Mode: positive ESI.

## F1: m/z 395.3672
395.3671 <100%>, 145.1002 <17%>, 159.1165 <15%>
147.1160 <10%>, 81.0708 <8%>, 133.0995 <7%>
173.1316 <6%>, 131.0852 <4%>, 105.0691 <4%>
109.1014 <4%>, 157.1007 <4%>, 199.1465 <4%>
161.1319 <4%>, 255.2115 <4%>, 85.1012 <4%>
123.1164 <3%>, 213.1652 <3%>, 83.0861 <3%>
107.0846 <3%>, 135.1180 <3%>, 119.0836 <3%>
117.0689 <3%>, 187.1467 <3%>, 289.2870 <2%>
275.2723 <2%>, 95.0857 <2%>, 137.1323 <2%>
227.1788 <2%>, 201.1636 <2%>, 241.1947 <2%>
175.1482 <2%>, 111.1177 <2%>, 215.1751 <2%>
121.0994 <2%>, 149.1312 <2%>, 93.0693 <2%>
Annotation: Ion formula probably C29H47+. Likely class: Steroids and steroid derivatives. (p = 0.88). Observed at 8.2 min.
Peak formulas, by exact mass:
  83.0861 C6H11+
  85.1012 C6H13+
  93.0693 C7H9+
  95.0857 C7H11+
  105.0691 C8H9+
  107.0846 C8H11+
  109.1014 C8H13+
  117.0689 C9H9+
  123.1164 C9H15+
  131.0852 C10H11+
  137.1323 C10H17+
  145.1002 C11H13+
  147.1160 C11H15+
  149.1312 C11H17+
  157.1007 C12H13+
  159.1165 C12H15+
  161.1319 C12H17+
  173.1316 C13H17+
  175.1482 C13H19+
  187.1467 C14H19+
  199.1465 C15H19+ (C14H28 lost)
  201.1636 C15H21+ (C14H26 lost)
  227.1788 C17H23+ (C12H24 lost)
  241.1947 C18H25+ (C11H22 lost)
  275.2723 C20H35+ (C9H12 lost)
  289.2870 C21H37+ (C8H10 lost)
  395.3671 C29H47+ (precursor)
Ranked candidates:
  Ikshusterol, CCC(CCC(C)C1CCC2C3C(O)C=C4CC(O)CCC4(C)C3CCC12C)C(C)C as [M+H-2H2O]+, p=19%
  Stigmast-4-ene-3,6-diol, CCC(CCC(C)C1CCC2C3CC(O)C4=CC(O)CCC4(C)C3CCC12C)C(C)C as [M+H-2H2O]+, p=4%
  CCC(CCC(C)C1CCC2C3C=CC4=CC=CCC4(C)C3CCC12C)C(C)C as [M+H]+, p=4%
  other, p=73%

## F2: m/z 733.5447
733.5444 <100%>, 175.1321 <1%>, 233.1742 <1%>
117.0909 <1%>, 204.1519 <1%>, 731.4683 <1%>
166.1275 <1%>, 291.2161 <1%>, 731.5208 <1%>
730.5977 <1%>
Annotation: [M+Na]+ of C38H78O11; a weak lead is CCCCCCCCCCCCCCCCCCOCCOCCOCCOCCOCCOCCOCCOCCOCCOCCO or something close to it. Likely class: Organooxygen compounds. Another ion of the same compound would help confirm this. (p = 0.50). Observed at 8.2 min.
Peak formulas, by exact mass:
  117.0909 C6H13O2+
  175.1321 C9H19O3+
  233.1742 C12H25O4+
  291.2161 C15H31O5+
  733.5444 C38H78NaO11+ (precursor)

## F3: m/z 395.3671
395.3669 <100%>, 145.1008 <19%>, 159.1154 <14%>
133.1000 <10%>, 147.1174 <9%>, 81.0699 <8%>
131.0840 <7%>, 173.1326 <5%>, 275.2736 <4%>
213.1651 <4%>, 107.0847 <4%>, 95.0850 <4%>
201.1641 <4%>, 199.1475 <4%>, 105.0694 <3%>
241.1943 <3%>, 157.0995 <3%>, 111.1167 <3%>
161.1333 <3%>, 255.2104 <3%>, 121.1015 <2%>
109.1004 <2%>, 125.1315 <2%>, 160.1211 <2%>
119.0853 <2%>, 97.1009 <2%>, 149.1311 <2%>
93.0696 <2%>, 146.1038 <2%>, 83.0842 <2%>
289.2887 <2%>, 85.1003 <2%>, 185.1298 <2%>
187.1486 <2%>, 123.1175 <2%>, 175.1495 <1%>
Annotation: Ion formula probably C29H47+. Likely class: Steroids and steroid derivatives. (p = 0.88). Observed at 8.2 min.
Peak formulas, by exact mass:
  81.0699 C6H9+
  85.1003 C6H13+
  93.0696 C7H9+
  95.0850 C7H11+
  97.1009 C7H13+
  105.0694 C8H9+
  107.0847 C8H11+
  109.1004 C8H13+
  111.1167 C8H15+
  119.0853 C9H11+
  121.1015 C9H13+
  125.1315 C9H17+
  133.1000 C10H13+
  145.1008 C11H13+
  147.1174 C11H15+
  149.1311 C11H17+
  159.1154 C12H15+
  173.1326 C13H17+
  199.1475 C15H19+ (C14H28 lost)
  201.1641 C15H21+ (C14H26 lost)
  241.1943 C18H25+ (C11H22 lost)
  255.2104 C19H27+ (C10H20 lost)
  275.2736 C20H35+ (C9H12 lost)
  289.2887 C21H37+ (C8H10 lost)
  395.3669 C29H47+ (precursor)
Ranked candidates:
  Ikshusterol, CCC(CCC(C)C1CCC2C3C(O)C=C4CC(O)CCC4(C)C3CCC12C)C(C)C as [M+H-2H2O]+, p=19%
  Stigmast-4-ene-3,6-diol, CCC(CCC(C)C1CCC2C3CC(O)C4=CC(O)CCC4(C)C3CCC12C)C(C)C as [M+H-2H2O]+, p=4%
  CCC(CCC(C)C1CCC2C3C=CC4=CC=CCC4(C)C3CCC12C)C(C)C as [M+H]+, p=4%
  other, p=73%

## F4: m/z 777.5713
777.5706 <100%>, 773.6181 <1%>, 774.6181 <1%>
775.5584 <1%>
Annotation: Ion formula probably C40H82NaO12+. Another ion of the same compound would help confirm this. Observed at 8.2 min.

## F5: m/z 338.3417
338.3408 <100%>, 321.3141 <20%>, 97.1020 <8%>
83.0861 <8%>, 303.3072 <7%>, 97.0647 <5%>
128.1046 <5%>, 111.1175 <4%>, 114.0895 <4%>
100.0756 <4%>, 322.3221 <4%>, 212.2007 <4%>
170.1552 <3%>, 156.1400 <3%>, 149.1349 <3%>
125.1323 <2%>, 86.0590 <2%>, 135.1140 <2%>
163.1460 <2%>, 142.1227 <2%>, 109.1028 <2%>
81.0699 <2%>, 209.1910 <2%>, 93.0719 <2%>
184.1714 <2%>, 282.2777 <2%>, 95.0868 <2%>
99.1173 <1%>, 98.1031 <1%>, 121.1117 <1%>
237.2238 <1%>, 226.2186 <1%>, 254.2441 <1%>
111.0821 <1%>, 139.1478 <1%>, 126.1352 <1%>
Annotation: Probably FA 22:1 amide, C22H43NO, as [M+H]+. This scan alone may not settle the call. (p = 0.81). Observed at 8.2 min.
Peak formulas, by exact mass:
  81.0699 C6H9+
  83.0861 C6H11+
  86.0590 C4H8NO+
  97.0647 C6H9O+
  99.1173 C7H15+
  100.0756 C5H10NO+
  111.1175 C8H15+
  125.1323 C9H17+
  139.1478 C10H19+ (C12H25NO lost)
  142.1227 C8H16NO+ (C14H28 lost)
  212.2007 C13H26NO+ (C9H18 lost)
  282.2777 C18H36NO+ (C4H8 lost)
  321.3141 C22H41O+ (NH3 lost)
  338.3408 C22H44NO+ (precursor)

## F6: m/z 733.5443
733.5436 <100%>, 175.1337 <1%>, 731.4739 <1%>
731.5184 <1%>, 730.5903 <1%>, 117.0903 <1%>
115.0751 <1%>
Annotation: The ion is C38H78NaO11+. Another ion of the same compound would help confirm this. Observed at 8.2 min.

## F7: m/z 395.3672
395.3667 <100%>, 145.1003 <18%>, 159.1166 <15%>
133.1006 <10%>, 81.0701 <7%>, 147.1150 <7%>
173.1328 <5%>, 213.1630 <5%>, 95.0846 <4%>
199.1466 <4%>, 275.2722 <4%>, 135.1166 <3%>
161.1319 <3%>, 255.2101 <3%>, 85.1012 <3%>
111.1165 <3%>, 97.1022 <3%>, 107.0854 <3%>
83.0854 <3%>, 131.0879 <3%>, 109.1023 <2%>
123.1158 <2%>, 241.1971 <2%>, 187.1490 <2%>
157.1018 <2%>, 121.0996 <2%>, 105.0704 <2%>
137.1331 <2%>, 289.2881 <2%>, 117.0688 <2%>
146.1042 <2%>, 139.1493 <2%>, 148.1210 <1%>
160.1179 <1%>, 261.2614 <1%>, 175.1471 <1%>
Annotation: Ion formula probably C29H47+. (p = 0.88). Observed at 8.2 min.
Peak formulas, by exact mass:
  81.0701 C6H9+
  83.0854 C6H11+
  85.1012 C6H13+
  95.0846 C7H11+
  105.0704 C8H9+
  107.0854 C8H11+
  111.1165 C8H15+
  117.0688 C9H9+
  123.1158 C9H15+
  133.1006 C10H13+
  135.1166 C10H15+
  145.1003 C11H13+
  159.1166 C12H15+
  161.1319 C12H17+
  173.1328 C13H17+
  175.1471 C13H19+
  199.1466 C15H19+ (C14H28 lost)
  213.1630 C16H21+ (C13H26 lost)
  255.2101 C19H27+ (C10H20 lost)
  275.2722 C20H35+ (C9H12 lost)
  289.2881 C21H37+ (C8H10 lost)
  395.3667 C29H47+ (precursor)
Ranked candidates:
  Ikshusterol, CCC(CCC(C)C1CCC2C3C(O)C=C4CC(O)CCC4(C)C3CCC12C)C(C)C as [M+H-2H2O]+, p=19%
  Stigmast-4-ene-3,6-diol, CCC(CCC(C)C1CCC2C3CC(O)C4=CC(O)CCC4(C)C3CCC12C)C(C)C as [M+H-2H2O]+, p=4%
  CCC(CCC(C)C1CCC2C3C=CC4=CC=CCC4(C)C3CCC12C)C(C)C as [M+H]+, p=4%
  other, p=73%

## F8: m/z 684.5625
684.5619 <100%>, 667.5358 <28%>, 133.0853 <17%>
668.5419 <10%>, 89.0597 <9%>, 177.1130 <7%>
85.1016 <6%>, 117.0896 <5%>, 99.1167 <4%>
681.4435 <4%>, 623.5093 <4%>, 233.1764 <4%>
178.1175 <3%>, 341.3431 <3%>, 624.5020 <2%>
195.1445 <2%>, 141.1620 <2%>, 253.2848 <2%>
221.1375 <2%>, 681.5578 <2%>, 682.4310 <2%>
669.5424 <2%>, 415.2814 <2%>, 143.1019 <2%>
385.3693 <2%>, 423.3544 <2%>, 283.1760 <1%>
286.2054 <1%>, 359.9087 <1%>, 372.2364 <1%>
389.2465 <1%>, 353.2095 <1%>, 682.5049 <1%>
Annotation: [M+NH4]+ of C36H74O10; a weak lead is CCCCCCCCCCCCCCCCCCOCCOCCOCCOCCOCCOCCOCCOCCOCCO or something close to it. Likely class: Organooxygen compounds. (p = 0.51). Observed at 8.3 min.
Peak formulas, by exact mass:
  85.1016 C6H13+
  99.1167 C7H15+
  233.1764 C15H23NO+•
  372.2364 C19H34NO6+
  623.5093 C34H71O9+ (C2H7NO lost)
  624.5020 C33H70NO9+ (C3H8O lost)
  667.5358 C36H75O10+ (NH3 lost)
  684.5619 C36H78NO10+ (precursor)
Ranked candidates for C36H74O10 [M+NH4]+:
  CCCCCCCCCCCCCCCCCCOCCOCCOCCOCCOCCOCCOCCOCCOCCO, p=41%
  other, p=59%

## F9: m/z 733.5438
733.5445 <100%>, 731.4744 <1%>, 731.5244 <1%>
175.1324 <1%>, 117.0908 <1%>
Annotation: Ion formula probably C38H78NaO11+. Another ion of the same compound would help confirm this. Observed at 8.3 min.

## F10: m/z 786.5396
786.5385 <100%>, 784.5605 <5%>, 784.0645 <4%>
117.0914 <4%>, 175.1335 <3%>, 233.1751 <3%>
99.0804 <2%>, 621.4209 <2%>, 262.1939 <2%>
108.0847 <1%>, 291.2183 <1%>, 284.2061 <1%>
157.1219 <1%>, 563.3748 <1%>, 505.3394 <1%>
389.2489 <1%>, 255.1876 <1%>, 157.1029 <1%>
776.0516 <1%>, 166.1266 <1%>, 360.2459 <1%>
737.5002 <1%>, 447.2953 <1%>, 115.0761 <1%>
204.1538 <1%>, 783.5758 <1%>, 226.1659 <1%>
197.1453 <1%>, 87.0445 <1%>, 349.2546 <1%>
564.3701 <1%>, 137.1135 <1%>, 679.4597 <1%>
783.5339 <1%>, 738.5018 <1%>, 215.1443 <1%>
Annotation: Ion formula probably C46H77NO7P+. This scan alone may not settle the call. Observed at 8.3 min.

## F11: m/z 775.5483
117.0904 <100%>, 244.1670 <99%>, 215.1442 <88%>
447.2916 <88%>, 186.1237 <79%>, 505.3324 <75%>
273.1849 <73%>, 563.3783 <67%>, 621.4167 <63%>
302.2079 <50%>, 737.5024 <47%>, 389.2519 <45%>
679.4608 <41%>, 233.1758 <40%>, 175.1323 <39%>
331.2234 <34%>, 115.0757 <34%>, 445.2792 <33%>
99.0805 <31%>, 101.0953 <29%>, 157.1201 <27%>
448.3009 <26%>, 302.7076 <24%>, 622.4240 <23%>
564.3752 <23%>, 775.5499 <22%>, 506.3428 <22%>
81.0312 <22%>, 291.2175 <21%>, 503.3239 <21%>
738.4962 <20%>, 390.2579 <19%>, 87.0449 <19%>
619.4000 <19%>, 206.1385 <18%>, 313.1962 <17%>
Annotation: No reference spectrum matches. No confident formula. Fragments with one fitting formula: 115.0757 C6H11O2+, 99.0805 C6H11O+. Observed at 8.3 min.

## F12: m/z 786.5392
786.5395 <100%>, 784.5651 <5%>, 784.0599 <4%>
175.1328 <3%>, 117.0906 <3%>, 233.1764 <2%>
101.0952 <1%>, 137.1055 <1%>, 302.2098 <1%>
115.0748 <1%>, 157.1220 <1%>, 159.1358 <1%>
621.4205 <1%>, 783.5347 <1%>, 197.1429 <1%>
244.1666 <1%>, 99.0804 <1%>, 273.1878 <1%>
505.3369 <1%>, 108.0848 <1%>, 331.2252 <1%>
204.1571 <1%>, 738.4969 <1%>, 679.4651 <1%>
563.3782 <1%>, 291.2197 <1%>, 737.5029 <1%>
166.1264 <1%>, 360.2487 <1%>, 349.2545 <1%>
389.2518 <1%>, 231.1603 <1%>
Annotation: Ion formula probably C46H77NO7P+. This scan alone may not settle the call. Observed at 8.3 min.

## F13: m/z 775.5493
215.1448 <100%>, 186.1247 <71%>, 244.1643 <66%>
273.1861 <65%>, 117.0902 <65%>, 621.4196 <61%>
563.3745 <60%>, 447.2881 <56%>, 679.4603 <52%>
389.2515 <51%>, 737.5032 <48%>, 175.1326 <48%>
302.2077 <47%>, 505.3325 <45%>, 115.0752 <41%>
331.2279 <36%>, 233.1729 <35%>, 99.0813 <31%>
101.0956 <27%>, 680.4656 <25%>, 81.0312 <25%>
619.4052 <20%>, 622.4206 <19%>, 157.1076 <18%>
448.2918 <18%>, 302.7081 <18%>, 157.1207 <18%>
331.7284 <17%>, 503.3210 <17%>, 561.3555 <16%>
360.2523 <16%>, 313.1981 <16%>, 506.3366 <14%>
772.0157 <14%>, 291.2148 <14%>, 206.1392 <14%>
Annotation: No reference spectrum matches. No confident formula. Fragments with one fitting formula: 157.1076 C6H13N4O+, 115.0752 C6H11O2+, 101.0956 C6H13O+. Observed at 8.3 min.

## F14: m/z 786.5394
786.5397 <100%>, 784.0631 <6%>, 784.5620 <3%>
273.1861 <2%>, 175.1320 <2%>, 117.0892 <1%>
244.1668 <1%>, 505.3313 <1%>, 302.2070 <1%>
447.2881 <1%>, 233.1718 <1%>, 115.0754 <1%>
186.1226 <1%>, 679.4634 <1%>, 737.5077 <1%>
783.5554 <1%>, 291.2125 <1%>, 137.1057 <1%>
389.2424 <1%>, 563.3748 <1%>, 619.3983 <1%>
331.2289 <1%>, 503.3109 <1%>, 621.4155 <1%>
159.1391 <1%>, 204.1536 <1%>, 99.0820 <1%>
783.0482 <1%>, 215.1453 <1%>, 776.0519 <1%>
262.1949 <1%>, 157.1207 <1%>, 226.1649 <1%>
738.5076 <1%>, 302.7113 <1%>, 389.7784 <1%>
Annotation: Ion formula probably C46H77NO7P+. This scan alone may not settle the call. Observed at 8.3 min.

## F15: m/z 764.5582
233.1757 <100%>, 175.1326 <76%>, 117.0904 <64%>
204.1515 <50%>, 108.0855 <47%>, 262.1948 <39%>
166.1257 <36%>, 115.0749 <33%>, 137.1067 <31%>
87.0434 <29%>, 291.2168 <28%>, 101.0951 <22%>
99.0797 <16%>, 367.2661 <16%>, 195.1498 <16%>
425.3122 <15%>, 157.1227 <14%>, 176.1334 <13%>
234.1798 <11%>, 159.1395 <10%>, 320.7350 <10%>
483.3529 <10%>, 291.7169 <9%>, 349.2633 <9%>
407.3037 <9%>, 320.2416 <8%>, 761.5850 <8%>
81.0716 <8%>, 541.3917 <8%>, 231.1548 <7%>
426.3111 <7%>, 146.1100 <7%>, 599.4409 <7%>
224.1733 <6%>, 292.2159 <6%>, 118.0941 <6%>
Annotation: Tentatively the lipid PC O-36:6 (C44H78NO7P, [M+H]+). This scan alone may not settle the call. (p = 0.69). Observed at 8.3 min.
Peak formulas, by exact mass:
  87.0434 C4H7O2+
  99.0797 C6H11O+
  101.0951 C6H13O+
  115.0749 C6H11O2+
  117.0904 C6H13O2+
  157.1227 C9H17O2+
  175.1326 C9H19O3+
  233.1757 C15H23NO+•
  426.3111 C24H45NO3P+
  599.4409 C34H64O6P+ (C10H15NO lost)
